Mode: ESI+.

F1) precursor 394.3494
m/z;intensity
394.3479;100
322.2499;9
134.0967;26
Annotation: Tentatively DODPA, CC(C)(C)CC(C)(C)c1ccc(Nc2ccc(C(C)(C)CC(C)(C)C)cc2)cc1 (C28H43N, [M+H]+). Class: Benzene and substituted derivatives. (p = 0.57). Elutes at 9.8 min.
Peak formulas, by exact mass: 394.3479 C28H44N+ precursor; 134.0967 C9H12N+
Ranked candidates for C28H43N [M+H]+: DODPA, CC(C)(C)CC(C)(C)c1ccc(Nc2ccc(C(C)(C)CC(C)(C)C)cc2)cc1: 57%; CCCCCC(C)(C)c1ccc(Nc2ccc(C(C)(C)CCCCC)cc2)cc1: 6%; something else: 37%

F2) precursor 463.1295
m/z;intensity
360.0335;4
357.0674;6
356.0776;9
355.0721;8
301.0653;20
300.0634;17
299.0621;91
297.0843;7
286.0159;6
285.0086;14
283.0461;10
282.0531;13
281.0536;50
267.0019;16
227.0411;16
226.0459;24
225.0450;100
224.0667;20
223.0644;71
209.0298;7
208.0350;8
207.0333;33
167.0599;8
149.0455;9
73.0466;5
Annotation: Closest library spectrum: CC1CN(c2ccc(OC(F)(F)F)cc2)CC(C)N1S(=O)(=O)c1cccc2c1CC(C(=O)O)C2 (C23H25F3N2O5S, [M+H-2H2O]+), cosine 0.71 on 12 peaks; too weak to name it. Elutes at 7.7 min.

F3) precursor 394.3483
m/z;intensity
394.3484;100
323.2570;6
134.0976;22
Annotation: Tentatively DODPA, CC(C)(C)CC(C)(C)c1ccc(Nc2ccc(C(C)(C)CC(C)(C)C)cc2)cc1 (C28H43N, [M+H]+). (p = 0.55). Elutes at 9.9 min.
Peak formulas, by exact mass: 394.3484 C28H44N+ precursor; 134.0976 C9H12N+
Ranked candidates for C28H43N [M+H]+: DODPA, CC(C)(C)CC(C)(C)c1ccc(Nc2ccc(C(C)(C)CC(C)(C)C)cc2)cc1: 55%; CCCCCC(C)(C)c1ccc(Nc2ccc(C(C)(C)CCCCC)cc2)cc1: 4%; CCC(C)(C)C(C)(C)c1ccc(Nc2ccc(C(C)(C)C(C)(C)CC)cc2)cc1: 3%; something else: 38%

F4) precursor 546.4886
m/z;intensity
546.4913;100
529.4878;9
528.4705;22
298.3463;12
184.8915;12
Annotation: Ion formula C35H64NO3+; adduct and structure open. This scan alone may not settle the call. Elutes at 8.6 min.

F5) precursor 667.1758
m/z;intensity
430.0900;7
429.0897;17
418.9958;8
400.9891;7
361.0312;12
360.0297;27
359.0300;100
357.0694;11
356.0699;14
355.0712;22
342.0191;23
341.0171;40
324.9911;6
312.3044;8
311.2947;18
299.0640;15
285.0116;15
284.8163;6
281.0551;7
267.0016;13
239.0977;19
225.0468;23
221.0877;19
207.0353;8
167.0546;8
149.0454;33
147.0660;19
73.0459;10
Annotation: Reads as siloxane background ion. (p = 0.95). Elutes at 9.4 min.

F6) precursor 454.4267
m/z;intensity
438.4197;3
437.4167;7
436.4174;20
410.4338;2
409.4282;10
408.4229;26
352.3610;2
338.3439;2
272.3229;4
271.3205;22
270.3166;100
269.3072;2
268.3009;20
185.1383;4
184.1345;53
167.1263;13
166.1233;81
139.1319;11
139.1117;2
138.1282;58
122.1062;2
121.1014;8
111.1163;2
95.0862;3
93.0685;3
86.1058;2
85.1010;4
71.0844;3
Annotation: [M+H]+ of C28H55NO3; a weak lead is 10-(octadecylamino)-10-oxodecanoic acid, CCCCCCCCCCCCCCCCCCNC(=O)CCCCCCCCC(=O)O or something close to it. Class: Fatty Acyls. (p = 0.69). Elutes at 9.2 min.
Peak formulas, by exact mass: 436.4174 C28H54NO2+ (H2O lost); 408.4229 C27H54NO+ (CH2O2 lost); 270.3166 C18H40N+; 268.3009 C18H38N+; 184.1345 C10H18NO2+; 166.1233 C10H16NO+; 138.1282 C9H16N+; 121.1014 C9H13+; 85.1010 C6H13+
Ranked candidates for C28H55NO3 [M+H]+: 10-(octadecylamino)-10-oxodecanoic acid, CCCCCCCCCCCCCCCCCCNC(=O)CCCCCCCCC(=O)O: 69%; something else: 31%

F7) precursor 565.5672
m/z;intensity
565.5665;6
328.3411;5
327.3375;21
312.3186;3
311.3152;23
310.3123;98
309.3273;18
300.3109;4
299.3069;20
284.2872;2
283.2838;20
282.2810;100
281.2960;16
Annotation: Likely N-[2-(hexadecanoylamino)ethyl]octadecanamide, CCCCCCCCCCCCCCCCCC(=O)NCCNC(=O)CCCCCCCCCCCCCCC or a close isomer (C36H72N2O2, [M+H]+). (p = 0.73). Elutes at 9.7 min.
Peak formulas, by exact mass: 565.5665 C36H73N2O2+ precursor; 327.3375 C20H43N2O+; 310.3123 C20H40NO+; 309.3273 C20H41N2+; 299.3069 C18H39N2O+; 282.2810 C18H36NO+; 281.2960 C18H37N2+
Ranked candidates for C36H72N2O2 [M+H]+: N-[2-(hexadecanoylamino)ethyl]octadecanamide, CCCCCCCCCCCCCCCCCC(=O)NCCNC(=O)CCCCCCCCCCCCCCC: 73%; something else: 27%

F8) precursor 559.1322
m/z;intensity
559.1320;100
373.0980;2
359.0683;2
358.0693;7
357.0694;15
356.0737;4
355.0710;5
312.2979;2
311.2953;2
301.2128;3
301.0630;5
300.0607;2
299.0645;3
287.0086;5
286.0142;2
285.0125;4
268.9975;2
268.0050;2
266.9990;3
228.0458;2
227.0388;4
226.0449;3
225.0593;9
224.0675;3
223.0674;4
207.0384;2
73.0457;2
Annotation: Reads as siloxane background ion. This scan alone may not settle the call. (p = 0.93). Elutes at 8.4 min.

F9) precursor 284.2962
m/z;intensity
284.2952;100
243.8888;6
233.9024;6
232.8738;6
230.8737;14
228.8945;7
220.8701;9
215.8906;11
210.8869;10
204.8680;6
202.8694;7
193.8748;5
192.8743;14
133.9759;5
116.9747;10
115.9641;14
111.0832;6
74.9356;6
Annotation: Reads as inorganic or metal-containing ion. (p = 0.80). Elutes at 8.5 min.

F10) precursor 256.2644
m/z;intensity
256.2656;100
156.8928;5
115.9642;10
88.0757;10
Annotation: C16H34NO+; most likely C16H33NO as [M+H]+. No structure assigned. Elutes at 7.8 min.

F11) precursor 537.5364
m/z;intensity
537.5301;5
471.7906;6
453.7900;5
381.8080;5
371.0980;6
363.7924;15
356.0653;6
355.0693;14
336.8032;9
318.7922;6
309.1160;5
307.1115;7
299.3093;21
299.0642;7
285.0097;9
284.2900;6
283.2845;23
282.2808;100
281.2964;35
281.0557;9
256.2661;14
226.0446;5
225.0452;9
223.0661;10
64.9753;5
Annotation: [M+H]+ of C34H68N2O2; a weak lead is N-[2-(hexadecanoylamino)ethyl]hexadecanamide, CCCCCCCCCCCCCCCC(=O)NCCNC(=O)CCCCCCCCCCCCCCC or something close to it. Class: Fatty Acyls. (p = 0.65). Elutes at 10.0 min.
Peak formulas, by exact mass: 299.3093 C18H39N2O+; 282.2808 C18H36NO+; 281.2964 C18H37N2+; 256.2661 C16H34NO+
Ranked candidates for C34H68N2O2 [M+H]+: N-[2-(hexadecanoylamino)ethyl]hexadecanamide, CCCCCCCCCCCCCCCC(=O)NCCNC(=O)CCCCCCCCCCCCCCC: 65%; something else: 35%

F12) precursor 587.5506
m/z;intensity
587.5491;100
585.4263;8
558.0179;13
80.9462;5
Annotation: Ion formula C36H72N2NaO2+; adduct and structure open. Another ion of the same compound would help confirm this. Elutes at 9.6 min.

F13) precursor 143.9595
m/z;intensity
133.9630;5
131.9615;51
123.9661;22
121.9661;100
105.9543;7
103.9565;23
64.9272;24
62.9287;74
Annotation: Reads as inorganic or metal-containing ion. (p = 0.80). Elutes at 9.4 min.

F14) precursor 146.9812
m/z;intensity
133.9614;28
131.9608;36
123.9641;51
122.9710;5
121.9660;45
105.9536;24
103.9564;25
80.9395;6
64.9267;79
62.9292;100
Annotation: Reads as inorganic or metal-containing ion. (p = 0.80). Elutes at 9.9 min.

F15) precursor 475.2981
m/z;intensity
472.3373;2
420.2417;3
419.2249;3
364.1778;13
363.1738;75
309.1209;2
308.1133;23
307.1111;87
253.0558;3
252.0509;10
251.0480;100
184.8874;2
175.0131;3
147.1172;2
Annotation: C28H44O4P+; most likely C28H43O4P as [M+H]+. No structure assigned. (p = 0.90). Elutes at 8.2 min.
Peak formulas, by exact mass: 363.1738 C20H28O4P+; 307.1111 C16H20O4P+
Ranked candidates for C28H43O4P [M+H]+: bis(2,4-ditert-butylphenyl) hydrogen phosphate, CC(C)(C)c1ccc(OP(=O)(O)Oc2ccc(C(C)(C)C)cc2C(C)(C)C)c(C(C)(C)C)c1: 30%; bis(2,6-ditert-butylphenyl) hydrogen phosphate, CC(C)(C)c1cccc(C(C)(C)C)c1OP(=O)(O)Oc1c(C(C)(C)C)cccc1C(C)(C)C: 7%; CC(C)(C)CC(C)(C)c1ccc(OP(=O)(O)Oc2ccc(C(C)(C)CC(C)(C)C)cc2)cc1: 4%; bis(3,5-ditert-butylphenyl) hydrogen phosphate, CC(C)(C)c1cc(OP(=O)(O)Oc2cc(C(C)(C)C)cc(C(C)(C)C)c2)cc(C(C)(C)C)c1: 3%; something else: 56%

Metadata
Organism: Acinonyx jubatus
Instrument: maXis
Study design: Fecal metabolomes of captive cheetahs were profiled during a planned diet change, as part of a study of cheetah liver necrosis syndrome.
This injection: method: C18 UHPLC, maXis Q-TOF, positive mode; extract: 50% methanol; treatment: beef-only diet; material: feces
Title: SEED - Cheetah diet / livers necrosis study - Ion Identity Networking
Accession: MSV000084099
